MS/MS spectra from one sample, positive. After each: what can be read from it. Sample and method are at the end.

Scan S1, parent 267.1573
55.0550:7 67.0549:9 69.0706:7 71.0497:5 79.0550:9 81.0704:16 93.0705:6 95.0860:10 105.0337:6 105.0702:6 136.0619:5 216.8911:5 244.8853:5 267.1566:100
Tentative composition C13H24NaO4+. A better scan would help confirm this. (p = 0.71). RT = 138 s.
Peak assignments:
55.0550 = C4H7+
67.0549 = C5H7+
69.0706 = C5H9+
71.0497 = C4H7O+
79.0550 = C6H7+
81.0704 = C6H9+
93.0705 = C7H9+
95.0860 = C7H11+
105.0337 = C7H5O+
105.0702 = C8H9+
267.1566 = C13H24NaO4+ precursor

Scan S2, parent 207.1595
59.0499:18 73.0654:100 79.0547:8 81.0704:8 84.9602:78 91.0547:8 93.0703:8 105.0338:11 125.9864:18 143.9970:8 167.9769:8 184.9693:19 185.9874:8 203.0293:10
Ion C10H23O4+, likely [M+H]+ of C10H22O4; structure open. RT = 139 s

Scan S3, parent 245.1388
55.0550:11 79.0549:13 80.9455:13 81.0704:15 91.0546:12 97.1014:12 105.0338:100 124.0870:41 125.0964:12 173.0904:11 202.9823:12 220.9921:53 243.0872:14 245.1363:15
Tentative composition C12H21O5+. A better scan would help confirm this. (p = 0.81). RT = 139 s.
Peak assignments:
55.0550 = C4H7+
79.0549 = C6H7+
81.0704 = C6H9+
91.0546 = C7H7+
97.1014 = C7H13+
105.0338 = C7H5O+
125.0964 = C8H13O+
245.1363 = C12H21O5+ precursor

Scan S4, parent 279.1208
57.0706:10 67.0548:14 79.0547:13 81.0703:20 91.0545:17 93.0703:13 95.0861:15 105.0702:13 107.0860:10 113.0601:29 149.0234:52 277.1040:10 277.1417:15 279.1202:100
Tentative composition C13H20NaO5+. This ion alone may not settle the call. (p = 0.80). RT = 140 s.
Peak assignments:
57.0706 = C4H9+
67.0548 = C5H7+
79.0547 = C6H7+
81.0703 = C6H9+
91.0545 = C7H7+
93.0703 = C7H9+
95.0861 = C7H11+
105.0702 = C8H9+
107.0860 = C8H11+
113.0601 = C6H9O2+
149.0234 = C8H5O3+
279.1202 = C13H20NaO5+ precursor

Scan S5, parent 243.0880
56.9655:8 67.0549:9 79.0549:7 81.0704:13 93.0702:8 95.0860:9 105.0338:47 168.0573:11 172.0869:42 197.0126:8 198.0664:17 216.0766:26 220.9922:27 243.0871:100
[M+H]+ of C12H10N4O2, probably lumichrome, Cc1cc2nc3[nH]c(=O)[nH]c(=O)c3nc2cc1C. Likely class: Pteridines and derivatives. (p = 0.82). RT = 140 s.
Peak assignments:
67.0549 = C5H7+
79.0549 = C6H7+
105.0338 = C7H5O+
172.0869 = C10H10N3+ loss of C2HNO2
198.0664 = C11H8N3O+ loss of CH3NO
216.0766 = C11H10N3O2+ loss of HCN
243.0871 = C12H11N4O2+ precursor
Structure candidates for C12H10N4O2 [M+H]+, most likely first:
lumichrome, Cc1cc2nc3[nH]c(=O)[nH]c(=O)c3nc2cc1C, p=0.82
6,9-dimethyl-1H-benzo[g]pteridine-2,4-dione, Cc1ccc(C)c2nc3c(=O)[nH]c(=O)[nH]c3nc12, p=0.04
something else, p=0.14

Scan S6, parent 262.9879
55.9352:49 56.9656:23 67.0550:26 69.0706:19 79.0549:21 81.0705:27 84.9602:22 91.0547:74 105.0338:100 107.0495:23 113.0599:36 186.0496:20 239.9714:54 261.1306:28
By mass alone: 107.0495 C7H7O+, 79.0549 C6H7+. Formula: undetermined. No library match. RT = 141 s

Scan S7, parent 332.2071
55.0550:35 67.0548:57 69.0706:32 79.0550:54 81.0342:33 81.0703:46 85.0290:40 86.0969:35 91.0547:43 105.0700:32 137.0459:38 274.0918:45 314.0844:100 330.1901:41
Tentative composition C16H30NO6+. This spectrum alone may not be enough to confirm it. (p = 0.67). RT = 141 s.
Peak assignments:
55.0550 = C4H7+
67.0548 = C5H7+
69.0706 = C5H9+
79.0550 = C6H7+
81.0342 = C5H5O+
81.0703 = C6H9+
85.0290 = C4H5O2+
91.0547 = C7H7+
105.0700 = C8H9+

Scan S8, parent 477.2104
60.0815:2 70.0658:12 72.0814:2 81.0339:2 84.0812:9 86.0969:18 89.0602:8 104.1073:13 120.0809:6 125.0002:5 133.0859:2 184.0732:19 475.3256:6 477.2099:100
By mass alone: 120.0809 C8H10N+, 104.1073 C5H14NO+, 89.0602 C4H9O2+, 86.0969 C5H12N+, 84.0812 C5H10N+, 81.0339 C5H5O+, 72.0814 C4H10N+, 70.0658 C4H8N+, 60.0815 C3H10N+. Formula: undetermined. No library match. RT = 142 s

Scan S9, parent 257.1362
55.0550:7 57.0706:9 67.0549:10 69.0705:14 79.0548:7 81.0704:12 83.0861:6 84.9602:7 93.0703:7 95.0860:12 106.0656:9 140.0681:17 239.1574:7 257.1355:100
By mass alone: 106.0656 C7H8N+, 95.0860 C7H11+, 93.0703 C7H9+, 83.0861 C6H11+, 81.0704 C6H9+, 79.0548 C6H7+, 69.0705 C5H9+, 67.0549 C5H7+, 57.0706 C4H9+, 55.0550 C4H7+. Formula: undetermined. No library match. RT = 142 s

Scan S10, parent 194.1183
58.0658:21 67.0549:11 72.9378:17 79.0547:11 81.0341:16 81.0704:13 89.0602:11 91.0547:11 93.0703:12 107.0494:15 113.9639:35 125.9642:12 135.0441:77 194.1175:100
Tentative composition C11H16NO2+. This spectrum alone may not be enough to confirm it. (p = 0.65). RT = 142 s.
Peak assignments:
58.0658 = C3H8N+
67.0549 = C5H7+
79.0547 = C6H7+
81.0341 = C5H5O+
81.0704 = C6H9+
91.0547 = C7H7+
93.0703 = C7H9+
107.0494 = C7H7O+ loss of C4H9NO
135.0441 = C8H7O2+ loss of C3H9N
194.1175 = C11H16NO2+ precursor

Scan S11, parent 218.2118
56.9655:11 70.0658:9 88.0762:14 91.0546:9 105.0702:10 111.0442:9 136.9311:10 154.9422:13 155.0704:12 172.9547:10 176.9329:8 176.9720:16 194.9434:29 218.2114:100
The ion is C12H28NO2+. RT = 142 s

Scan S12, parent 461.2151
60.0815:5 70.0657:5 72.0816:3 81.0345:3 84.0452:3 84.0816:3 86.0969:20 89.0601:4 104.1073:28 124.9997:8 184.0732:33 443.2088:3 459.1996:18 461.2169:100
By mass alone: 104.1073 C5H14NO+, 89.0601 C4H9O2+, 86.0969 C5H12N+, 84.0816 C5H10N+, 84.0452 C4H6NO+, 72.0816 C4H10N+, 70.0657 C4H8N+, 60.0815 C3H10N+. Formula: undetermined. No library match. RT = 142 s

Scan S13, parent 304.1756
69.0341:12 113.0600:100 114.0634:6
[M+NH4]+ of C14H22O6, probably C=C(C)C(=O)OCCOCCOCCOC(=O)C(=C)C. Likely class: Carboxylic acids and derivatives. (p = 0.72). RT = 143 s.
Peak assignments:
69.0341 = C4H5O+ (*C(=O)C(=C)C)
113.0600 = C6H9O2+ (*CCOC(=O)C(=C)C)
Structure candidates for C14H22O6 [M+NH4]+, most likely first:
C=C(C)C(=O)OCCOCCOCCOC(=O)C(=C)C, p=0.72
something else, p=0.28

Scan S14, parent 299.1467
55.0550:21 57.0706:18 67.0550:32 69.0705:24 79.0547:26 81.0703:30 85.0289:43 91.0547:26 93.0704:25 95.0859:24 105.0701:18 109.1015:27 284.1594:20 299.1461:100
By mass alone: 109.1015 C8H13+, 105.0701 C8H9+, 95.0859 C7H11+, 93.0704 C7H9+, 91.0547 C7H7+, 85.0289 C4H5O2+, 81.0703 C6H9+, 79.0547 C6H7+, 69.0705 C5H9+, 67.0550 C5H7+, 57.0706 C4H9+, 55.0550 C4H7+. Formula: undetermined. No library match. RT = 143 s

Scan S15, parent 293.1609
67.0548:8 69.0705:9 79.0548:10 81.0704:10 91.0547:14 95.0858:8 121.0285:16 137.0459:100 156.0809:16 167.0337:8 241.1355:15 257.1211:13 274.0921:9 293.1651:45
By mass alone: 156.0809 C11H10N+, 95.0858 C7H11+, 91.0547 C7H7+, 81.0704 C6H9+, 79.0548 C6H7+, 69.0705 C5H9+, 67.0548 C5H7+. Ranked ion formulas (unconfirmed): C14H21N4O3+, score 0.27. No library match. RT = 143 s

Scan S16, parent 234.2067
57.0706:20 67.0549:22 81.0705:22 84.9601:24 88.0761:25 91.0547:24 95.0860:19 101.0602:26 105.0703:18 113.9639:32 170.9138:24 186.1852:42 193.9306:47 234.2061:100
The ion is C12H28NO3+. This ion alone may not settle the call. (p = 0.94). RT = 144 s.
Peak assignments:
57.0706 = C4H9+
67.0549 = C5H7+
81.0705 = C6H9+
88.0761 = C4H10NO+
91.0547 = C7H7+
95.0860 = C7H11+
101.0602 = C5H9O2+
105.0703 = C8H9+
186.1852 = C11H24NO+ loss of CH4O2
234.2061 = C12H28NO3+ precursor

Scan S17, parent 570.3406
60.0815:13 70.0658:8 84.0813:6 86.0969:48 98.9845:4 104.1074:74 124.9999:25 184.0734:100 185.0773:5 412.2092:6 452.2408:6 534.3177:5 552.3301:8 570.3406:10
Tentatively the lipid LPC 18:1;O3 (C26H52NO10P, [M+H]+). (p = 0.93). RT = 144 s.
Peak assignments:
60.0815 = C3H10N+
70.0658 = C4H8N+
84.0813 = C5H10N+
86.0969 = C5H12N+
98.9845 = H4O4P+
104.1074 = C5H14NO+
124.9999 = C2H6O4P+
184.0734 = C5H15NO4P+
452.2408 = C20H39NO8P+
552.3301 = C26H51NO9P+ loss of H2O
570.3406 = C26H53NO10P+ precursor

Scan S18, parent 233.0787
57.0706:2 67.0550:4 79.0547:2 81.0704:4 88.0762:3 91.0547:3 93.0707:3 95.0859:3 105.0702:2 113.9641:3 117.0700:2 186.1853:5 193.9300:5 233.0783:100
Tentative composition C11H14NaO4+. A better scan would help confirm this. (p = 0.83). RT = 144 s.
Peak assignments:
57.0706 = C4H9+
67.0550 = C5H7+
79.0547 = C6H7+
81.0704 = C6H9+
91.0547 = C7H7+
93.0707 = C7H9+
95.0859 = C7H11+
105.0702 = C8H9+
117.0700 = C9H9+
233.0783 = C11H14NaO4+ precursor
Structure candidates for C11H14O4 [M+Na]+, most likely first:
Dimethyl carbate, COC(=O)C1C2C=CC(C2)C1C(=O)OC, p=0.18
something else, p=0.82

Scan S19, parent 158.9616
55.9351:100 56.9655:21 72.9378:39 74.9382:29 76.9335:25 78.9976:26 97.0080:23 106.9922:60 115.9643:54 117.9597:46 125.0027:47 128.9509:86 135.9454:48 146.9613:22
Likely inorganic or metal-containing ion. (p = 0.80). RT = 144 s

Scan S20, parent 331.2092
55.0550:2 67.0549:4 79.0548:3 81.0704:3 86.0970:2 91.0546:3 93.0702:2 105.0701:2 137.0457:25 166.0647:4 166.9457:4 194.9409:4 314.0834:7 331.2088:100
[M+Na]+ of C15H32O6; a weak lead is PPG (5), CC(O)COC(C)COC(C)COC(C)COC(C)CO or something close to it. This ion alone may not settle the call. (p = 0.57). RT = 144 s.
Peak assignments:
55.0550 = C4H7+
67.0549 = C5H7+
79.0548 = C6H7+
81.0704 = C6H9+
91.0546 = C7H7+
93.0702 = C7H9+
105.0701 = C8H9+
137.0457 = C4H9O5+
331.2088 = C15H32NaO6+ precursor

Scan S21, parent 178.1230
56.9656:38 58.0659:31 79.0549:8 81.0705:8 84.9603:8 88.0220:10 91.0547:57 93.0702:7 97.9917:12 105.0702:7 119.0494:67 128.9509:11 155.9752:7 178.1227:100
Tentative composition C11H16NO+. (p = 0.59). RT = 145 s.
Peak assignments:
58.0659 = C3H8N+
79.0549 = C6H7+ loss of C5H9NO
81.0705 = C6H9+ loss of C5H7NO
91.0547 = C7H7+ loss of C4H9NO
93.0702 = C7H9+ loss of C4H7NO
105.0702 = C8H9+ loss of C3H7NO
119.0494 = C8H7O+ loss of C3H9N
178.1227 = C11H16NO+ precursor

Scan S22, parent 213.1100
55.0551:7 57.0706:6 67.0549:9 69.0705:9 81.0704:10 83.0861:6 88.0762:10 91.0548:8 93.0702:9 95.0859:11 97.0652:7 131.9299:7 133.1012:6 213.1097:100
By mass alone: 88.0762 C4H10NO+, 83.0861 C6H11+, 69.0705 C5H9+, 57.0706 C4H9+. Formula: undetermined. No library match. RT = 145 s

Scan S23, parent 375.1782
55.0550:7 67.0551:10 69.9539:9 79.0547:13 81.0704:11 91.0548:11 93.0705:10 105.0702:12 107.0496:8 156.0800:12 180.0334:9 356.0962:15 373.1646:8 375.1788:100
By mass alone: 107.0496 C7H7O+, 105.0702 C8H9+, 93.0705 C7H9+, 91.0548 C7H7+, 81.0704 C6H9+, 79.0547 C6H7+, 67.0551 C5H7+, 55.0550 C4H7+. Formula: undetermined. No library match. RT = 145 s

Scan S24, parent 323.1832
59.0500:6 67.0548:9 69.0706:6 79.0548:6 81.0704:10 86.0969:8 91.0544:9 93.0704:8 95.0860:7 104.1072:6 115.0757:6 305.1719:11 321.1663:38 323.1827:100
By mass alone: 115.0757 C6H11O2+, 104.1072 C5H14NO+, 95.0860 C7H11+, 93.0704 C7H9+, 91.0544 C7H7+, 86.0969 C5H12N+, 81.0704 C6H9+, 79.0548 C6H7+, 69.0706 C5H9+, 67.0548 C5H7+, 59.0500 C3H7O+. Ranked ion formulas (unconfirmed): C14H31N2O2S2+, score 0.22. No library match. RT = 145 s

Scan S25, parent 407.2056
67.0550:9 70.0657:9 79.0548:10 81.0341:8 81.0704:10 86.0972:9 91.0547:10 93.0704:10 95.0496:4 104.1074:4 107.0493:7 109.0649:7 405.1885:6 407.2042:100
By mass alone: 109.0649 C7H9O+, 107.0493 C7H7O+, 104.1074 C5H14NO+, 95.0496 C6H7O+, 93.0704 C7H9+, 91.0547 C7H7+, 86.0972 C5H12N+, 81.0704 C6H9+, 81.0341 C5H5O+, 79.0548 C6H7+, 70.0657 C4H8N+, 67.0550 C5H7+. Formula: undetermined. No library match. RT = 145 s

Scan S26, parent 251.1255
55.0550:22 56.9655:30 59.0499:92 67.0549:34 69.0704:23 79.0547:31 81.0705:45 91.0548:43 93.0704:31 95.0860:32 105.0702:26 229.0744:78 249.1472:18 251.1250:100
Ion C12H20NaO4+, likely [M+Na]+ of C12H20O4; structure open. This ion alone may not settle the call. (p = 0.87). RT = 145 s.
Peak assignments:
55.0550 = C4H7+
59.0499 = C3H7O+
67.0549 = C5H7+
69.0704 = C5H9+
79.0547 = C6H7+
81.0705 = C6H9+
91.0548 = C7H7+
93.0704 = C7H9+
95.0860 = C7H11+
105.0702 = C8H9+
251.1250 = C12H20NaO4+ precursor

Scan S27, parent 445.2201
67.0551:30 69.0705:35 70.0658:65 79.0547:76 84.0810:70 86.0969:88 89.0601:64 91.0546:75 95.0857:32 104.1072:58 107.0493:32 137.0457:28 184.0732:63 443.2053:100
By mass alone: 107.0493 C7H7O+, 104.1072 C5H14NO+, 95.0857 C7H11+, 91.0546 C7H7+, 89.0601 C4H9O2+, 86.0969 C5H12N+, 84.0810 C5H10N+, 79.0547 C6H7+, 70.0658 C4H8N+, 69.0705 C5H9+, 67.0551 C5H7+. Formula: undetermined. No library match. RT = 145 s

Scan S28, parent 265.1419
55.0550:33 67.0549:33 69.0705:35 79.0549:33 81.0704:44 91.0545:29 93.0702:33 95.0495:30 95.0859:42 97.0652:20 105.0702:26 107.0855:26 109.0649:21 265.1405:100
Tentative composition C13H22NaO4+. (p = 0.54). RT = 146 s.
Peak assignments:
55.0550 = C4H7+
67.0549 = C5H7+
69.0705 = C5H9+
79.0549 = C6H7+
81.0704 = C6H9+
91.0545 = C7H7+
93.0702 = C7H9+
95.0495 = C6H7O+
95.0859 = C7H11+
97.0652 = C6H9O+
105.0702 = C8H9+
107.0855 = C8H11+
109.0649 = C7H9O+
265.1405 = C13H22NaO4+ precursor

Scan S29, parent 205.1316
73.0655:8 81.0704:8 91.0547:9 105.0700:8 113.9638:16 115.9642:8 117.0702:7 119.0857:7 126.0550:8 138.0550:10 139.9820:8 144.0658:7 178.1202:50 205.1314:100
The ion is C10H18N2NaO+. A better scan would help confirm this. (p = 0.91). RT = 146 s.
Peak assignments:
73.0655 = C4H9O+
81.0704 = C6H9+
91.0547 = C7H7+
105.0700 = C8H9+
117.0702 = C9H9+ loss of CH9N2NaO
119.0857 = C9H11+ loss of CH7N2NaO
178.1202 = C9H17NNaO+ loss of HCN
205.1314 = C10H18N2NaO+ precursor

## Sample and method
Source: Mus musculus
Acquired on: Q Exactive
Method: C8 column, positive mode, Q Exactive
Extract: methanol-water (1:1)
Material: heart slices
Latitude and longitude as deposited: 35.19 N, 97.44 W
Data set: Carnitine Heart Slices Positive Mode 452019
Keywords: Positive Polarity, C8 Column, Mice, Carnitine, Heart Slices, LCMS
